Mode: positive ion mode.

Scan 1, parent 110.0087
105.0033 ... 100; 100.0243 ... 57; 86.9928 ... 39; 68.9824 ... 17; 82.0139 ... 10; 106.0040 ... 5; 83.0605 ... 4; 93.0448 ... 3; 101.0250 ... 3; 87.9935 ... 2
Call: Reads as magnesium adduct ion (MgC3H4NO2+). Estimated probability 0.96. Retention 15 s.

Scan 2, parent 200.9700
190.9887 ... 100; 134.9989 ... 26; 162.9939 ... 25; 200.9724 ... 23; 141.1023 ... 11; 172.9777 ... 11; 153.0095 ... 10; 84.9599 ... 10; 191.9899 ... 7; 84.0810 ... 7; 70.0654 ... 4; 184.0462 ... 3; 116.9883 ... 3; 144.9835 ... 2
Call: No confident match or formula. Retention 14 s.

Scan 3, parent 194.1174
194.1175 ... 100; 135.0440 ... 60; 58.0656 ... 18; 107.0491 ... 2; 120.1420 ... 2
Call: Tentatively (4-carboxyphenyl)methyl-trimethylazanium, C[N+](C)(C)Cc1ccc(C(=O)O)cc1 (C11H16NO2, [M]+). Estimated probability 0.58. Retention 3 s.
Structure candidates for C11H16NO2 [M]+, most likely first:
(4-carboxyphenyl)methyl-trimethylazanium, C[N+](C)(C)Cc1ccc(C(=O)O)cc1: 58%
(3-carboxyphenyl)methyl-trimethylazanium, C[N+](C)(C)Cc1cccc(C(=O)O)c1: 6%
none of these: 36%
Assigned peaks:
58.0656: C3H8N+ (C8H8O2 lost)
135.0440: C8H7O2+ (C3H9N lost)
194.1175: C11H16NO2+ (precursor)

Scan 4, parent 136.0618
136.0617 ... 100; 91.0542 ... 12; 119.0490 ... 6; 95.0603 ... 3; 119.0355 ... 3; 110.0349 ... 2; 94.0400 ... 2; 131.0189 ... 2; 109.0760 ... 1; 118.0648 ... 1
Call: Ion formula C5H6N5+; adduct and structure open. Retention 15 s.

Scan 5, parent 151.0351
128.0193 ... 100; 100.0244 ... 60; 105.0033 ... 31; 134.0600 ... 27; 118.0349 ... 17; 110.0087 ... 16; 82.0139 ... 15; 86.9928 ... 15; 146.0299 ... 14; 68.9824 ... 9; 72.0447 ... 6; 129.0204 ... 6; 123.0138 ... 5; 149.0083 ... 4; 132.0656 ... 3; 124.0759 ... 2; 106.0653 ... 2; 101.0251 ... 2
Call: Reads as magnesium adduct ion (MgC5H7N2O2+). Estimated probability 0.79. Retention 13 s.

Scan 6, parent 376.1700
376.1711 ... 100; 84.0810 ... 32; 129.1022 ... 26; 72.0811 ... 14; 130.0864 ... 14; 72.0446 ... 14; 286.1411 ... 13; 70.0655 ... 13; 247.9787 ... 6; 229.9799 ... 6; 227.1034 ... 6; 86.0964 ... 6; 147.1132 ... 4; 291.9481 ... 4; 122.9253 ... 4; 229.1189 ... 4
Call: Ion formula probably C15H26N3O8+. A better scan would help confirm this. Estimated probability 0.84. Retention 16 s.
Assigned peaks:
70.0655: C4H8N+
72.0446: C3H6NO+
72.0811: C4H10N+
84.0810: C5H10N+
86.0964: C5H12N+
129.1022: C6H13N2O+
130.0864: C6H12NO2+
147.1132: C6H15N2O2+
227.1034: C10H15N2O4+ (C5H11NO4 lost)
229.1189: C10H17N2O4+ (C5H9NO4 lost)
286.1411: C14H22O6+•
376.1711: C15H26N3O8+ (precursor)

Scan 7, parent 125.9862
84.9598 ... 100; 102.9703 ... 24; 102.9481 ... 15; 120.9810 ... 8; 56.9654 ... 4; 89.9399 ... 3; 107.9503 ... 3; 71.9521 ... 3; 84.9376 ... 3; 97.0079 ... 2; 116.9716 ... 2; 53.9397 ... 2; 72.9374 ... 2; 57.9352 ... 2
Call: Likely inorganic or metal-containing ion. Estimated probability 0.80. Retention 6 s.

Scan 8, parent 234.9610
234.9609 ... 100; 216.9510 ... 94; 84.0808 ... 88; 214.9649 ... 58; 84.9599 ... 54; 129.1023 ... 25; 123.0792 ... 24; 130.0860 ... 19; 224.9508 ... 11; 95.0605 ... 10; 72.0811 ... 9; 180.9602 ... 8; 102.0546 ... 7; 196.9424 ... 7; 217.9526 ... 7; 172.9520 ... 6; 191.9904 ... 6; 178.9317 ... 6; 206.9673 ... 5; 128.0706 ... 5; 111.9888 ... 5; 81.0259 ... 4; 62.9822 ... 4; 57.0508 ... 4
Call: Likely inorganic or metal-containing ion. A better scan would help confirm this. Estimated probability 0.78. Retention 14 s.

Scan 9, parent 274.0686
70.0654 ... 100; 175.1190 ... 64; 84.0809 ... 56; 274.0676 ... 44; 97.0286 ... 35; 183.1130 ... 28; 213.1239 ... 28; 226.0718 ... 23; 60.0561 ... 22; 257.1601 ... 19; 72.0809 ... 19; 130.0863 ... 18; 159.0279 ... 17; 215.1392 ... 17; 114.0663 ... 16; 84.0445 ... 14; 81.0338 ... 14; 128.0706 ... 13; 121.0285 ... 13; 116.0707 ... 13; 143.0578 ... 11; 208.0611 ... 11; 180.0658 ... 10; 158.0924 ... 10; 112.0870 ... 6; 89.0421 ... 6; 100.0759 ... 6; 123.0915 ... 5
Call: By mass alone: 158.0924 C6H12N3O2+, 130.0863 C6H12NO2+, 128.0706 C6H10NO2+, 123.0915 C7H11N2+, 116.0707 C5H10NO2+, 114.0663 C4H8N3O+, 112.0870 C5H10N3+, 100.0759 C5H10NO+, 97.0286 C5H5O2+, 84.0809 C5H10N+, 84.0445 C4H6NO+, 81.0338 C5H5O+, 72.0809 C4H10N+, 70.0654 C4H8N+. Retention 17 s.

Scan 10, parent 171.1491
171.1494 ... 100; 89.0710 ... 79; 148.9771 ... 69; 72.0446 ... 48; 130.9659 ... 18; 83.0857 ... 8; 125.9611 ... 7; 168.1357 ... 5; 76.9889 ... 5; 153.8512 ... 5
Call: [M+H]+ of C9H18N2O; a weak lead is 3-Cyclohexyl-1,1-dimethylurea, CN(C)C(=O)NC1CCCCC1 or something close to it. Estimated probability 0.63. Retention 3 s.
Structure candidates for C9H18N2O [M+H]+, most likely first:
3-Cyclohexyl-1,1-dimethylurea, CN(C)C(=O)NC1CCCCC1: 46%
none of these: 54%
Assigned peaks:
72.0446: C3H6NO+ (C6H13N lost)
83.0857: C6H11+ (C3H8N2O lost)
89.0710: C3H9N2O+ (C6H10 lost)
171.1494: C9H19N2O+ (precursor)

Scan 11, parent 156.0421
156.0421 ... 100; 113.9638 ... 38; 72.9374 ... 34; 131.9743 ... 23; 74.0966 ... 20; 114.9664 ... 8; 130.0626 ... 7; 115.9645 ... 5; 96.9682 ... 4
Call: Likely inorganic or metal-containing ion. A better scan would help confirm this. Estimated probability 0.78. Retention 3 s.

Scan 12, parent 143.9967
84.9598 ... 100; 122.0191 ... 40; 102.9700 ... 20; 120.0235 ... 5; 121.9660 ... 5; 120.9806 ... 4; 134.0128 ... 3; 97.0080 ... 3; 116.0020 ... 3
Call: Likely inorganic or metal-containing ion. A better scan would help confirm this. Estimated probability 0.78. Retention 6 s.

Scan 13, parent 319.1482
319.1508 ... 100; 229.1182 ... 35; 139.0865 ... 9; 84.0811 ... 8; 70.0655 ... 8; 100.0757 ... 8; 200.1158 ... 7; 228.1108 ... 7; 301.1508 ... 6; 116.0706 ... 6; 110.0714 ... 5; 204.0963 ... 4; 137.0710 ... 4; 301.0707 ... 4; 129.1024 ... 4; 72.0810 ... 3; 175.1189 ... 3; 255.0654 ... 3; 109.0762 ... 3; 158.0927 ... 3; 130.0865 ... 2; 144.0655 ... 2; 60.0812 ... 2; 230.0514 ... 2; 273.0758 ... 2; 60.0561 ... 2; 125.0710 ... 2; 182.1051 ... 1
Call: By mass alone: 158.0927 C6H12N3O2+, 144.0655 C6H10NO3+, 139.0865 C7H11N2O+, 137.0710 C7H9N2O+, 130.0865 C6H12NO2+, 129.1024 C6H13N2O+, 125.0710 C6H9N2O+, 116.0706 C5H10NO2+, 110.0714 C5H8N3+, 109.0762 C6H9N2+, 100.0757 C5H10NO+, 84.0811 C5H10N+, 72.0810 C4H10N+, 70.0655 C4H8N+, 60.0812 C3H10N+. Retention 16 s.

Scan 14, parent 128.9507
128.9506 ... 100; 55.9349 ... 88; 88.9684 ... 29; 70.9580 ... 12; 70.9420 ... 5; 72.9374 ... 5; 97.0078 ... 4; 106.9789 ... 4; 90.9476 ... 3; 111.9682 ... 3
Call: Likely inorganic or metal-containing ion. Estimated probability 0.80. Retention 3 s.

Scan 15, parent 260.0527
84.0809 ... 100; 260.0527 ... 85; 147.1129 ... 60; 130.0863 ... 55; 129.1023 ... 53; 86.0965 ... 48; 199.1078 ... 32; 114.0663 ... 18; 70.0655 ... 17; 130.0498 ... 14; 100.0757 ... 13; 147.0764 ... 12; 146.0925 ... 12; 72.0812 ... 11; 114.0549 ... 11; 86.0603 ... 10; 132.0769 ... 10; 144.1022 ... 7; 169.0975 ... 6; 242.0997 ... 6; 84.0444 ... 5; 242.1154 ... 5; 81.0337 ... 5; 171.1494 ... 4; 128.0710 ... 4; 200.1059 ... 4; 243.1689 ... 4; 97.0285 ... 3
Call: Ion formula probably C6H15NO8P+. This spectrum alone may not be enough to confirm it. Estimated probability 0.81. Retention 16 s.
Structure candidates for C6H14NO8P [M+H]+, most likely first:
glycero-3-phosphoserine, NC(COP(=O)(O)OCC(O)CO)C(=O)O: 52%
NC(COP(=O)(O)OC(CO)CO)C(=O)O: 3%
none of these: 45%
Assigned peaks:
70.0655: C4H8N+ (C2H7O8P lost)
72.0812: C4H10N+ (C2H5O8P lost)
81.0337: C5H5O+ (CH10NO7P lost)
84.0444: C4H6NO+ (C2H9O7P lost)
84.0809: C5H10N+ (CH5O8P lost)
86.0603: C4H8NO+ (C2H7O7P lost)
86.0965: C5H12N+ (CH3O8P lost)
100.0757: C5H10NO+ (CH5O7P lost)
114.0549: C5H8NO2+ (CH7O6P lost)
128.0710: C6H10NO2+ (H5O6P lost)
130.0498: C5H8NO3+ (CH7O5P lost)
130.0863: C6H12NO2+ (H3O6P lost)
260.0527: C6H15NO8P+ (precursor)

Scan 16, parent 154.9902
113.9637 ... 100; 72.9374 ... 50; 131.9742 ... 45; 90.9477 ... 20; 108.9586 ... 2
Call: Likely inorganic or metal-containing ion. Estimated probability 0.80. Retention 12 s.

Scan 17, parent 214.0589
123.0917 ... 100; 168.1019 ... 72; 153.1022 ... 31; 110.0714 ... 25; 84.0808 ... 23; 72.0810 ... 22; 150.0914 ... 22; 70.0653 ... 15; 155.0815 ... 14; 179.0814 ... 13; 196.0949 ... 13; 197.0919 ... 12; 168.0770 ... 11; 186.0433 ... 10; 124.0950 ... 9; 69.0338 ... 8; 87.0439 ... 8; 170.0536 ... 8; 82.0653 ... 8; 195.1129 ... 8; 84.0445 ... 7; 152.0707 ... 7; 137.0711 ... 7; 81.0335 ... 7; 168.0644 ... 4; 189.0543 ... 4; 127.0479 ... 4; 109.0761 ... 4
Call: Ion formula probably C6H13KN3O3+. This spectrum alone may not be enough to confirm it. Retention 18 s.

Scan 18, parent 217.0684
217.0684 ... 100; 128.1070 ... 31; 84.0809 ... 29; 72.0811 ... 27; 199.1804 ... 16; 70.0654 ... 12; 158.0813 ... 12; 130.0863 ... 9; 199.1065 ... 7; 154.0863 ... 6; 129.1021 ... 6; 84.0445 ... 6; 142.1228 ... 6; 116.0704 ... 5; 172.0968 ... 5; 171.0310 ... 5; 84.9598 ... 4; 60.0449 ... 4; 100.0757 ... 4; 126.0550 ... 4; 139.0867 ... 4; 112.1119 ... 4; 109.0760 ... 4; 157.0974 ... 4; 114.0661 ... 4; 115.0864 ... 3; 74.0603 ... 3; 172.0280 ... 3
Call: By mass alone: 126.0550 C6H8NO2+, 114.0661 C4H8N3O+, 109.0760 C6H9N2+, 84.0445 C4H6NO+, 74.0603 C3H8NO+, 70.0654 C4H8N+, 60.0449 C2H6NO+. Retention 18 s.

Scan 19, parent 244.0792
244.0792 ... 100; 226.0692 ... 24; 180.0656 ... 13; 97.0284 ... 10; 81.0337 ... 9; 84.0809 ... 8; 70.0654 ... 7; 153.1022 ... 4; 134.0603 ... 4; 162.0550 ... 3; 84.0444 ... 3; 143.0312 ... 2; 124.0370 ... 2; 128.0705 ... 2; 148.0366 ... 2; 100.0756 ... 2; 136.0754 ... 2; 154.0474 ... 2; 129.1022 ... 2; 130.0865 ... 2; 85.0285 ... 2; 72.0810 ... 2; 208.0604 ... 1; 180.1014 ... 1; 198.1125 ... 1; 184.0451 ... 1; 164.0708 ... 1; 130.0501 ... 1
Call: Ion C8H15NNaO6+, likely [M+Na]+ of C8H15NO6; structure open. Estimated probability 0.84. Retention 17 s.
Structure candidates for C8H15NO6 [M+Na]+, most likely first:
N-acetylglucosamine, CC(=O)NC1C(O)OC(CO)C(O)C1O: 28%
N-Acetyl-D-Mannosamine, CC(=O)NC(C=O)C(O)C(O)C(O)CO: 7%
none of these: 65%
Assigned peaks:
70.0654: C4H8N+ (C4H7NaO6 lost)
72.0810: C4H10N+ (C4H5NaO6 lost)
81.0337: C5H5O+ (C3H10NNaO5 lost)
84.0444: C4H6NO+ (C4H9NaO5 lost)
84.0809: C5H10N+ (C3H5NaO6 lost)
85.0285: C4H5O2+ (C4H10NNaO4 lost)
97.0284: C5H5O2+ (C3H10NNaO4 lost)
100.0756: C5H10NO+ (C3H5NaO5 lost)
124.0370: C4H7NNaO2+ (C4H8O4 lost)
128.0705: C6H10NO2+ (C2H5NaO4 lost)
130.0501: C5H8NO3+ (C3H7NaO3 lost)
130.0865: C6H12NO2+ (C2H3NaO4 lost)
134.0603: C8H8NO+ (H7NaO5 lost)
143.0312: C4H8NaO4+ (C4H7NO2 lost)
154.0474: C5H9NNaO3+ (C3H6O3 lost)
226.0692: C8H13NNaO5+ (H2O lost)
244.0792: C8H15NNaO6+ (precursor)

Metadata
Source: Mus musculus
Instrument: Q Exactive
Setting: chronic disruption of rhythms
Social defeat: SHC
Strain: C57BL/6N
Material: feces
Treatment: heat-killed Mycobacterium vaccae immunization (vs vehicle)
Time: day 48
Method: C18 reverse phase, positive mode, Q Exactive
Latitude and longitude as deposited: 40.10 N, 107.25 W
Study: ONR Primary - Stool
Keywords: GNPS, stool, sleep, metabolomics
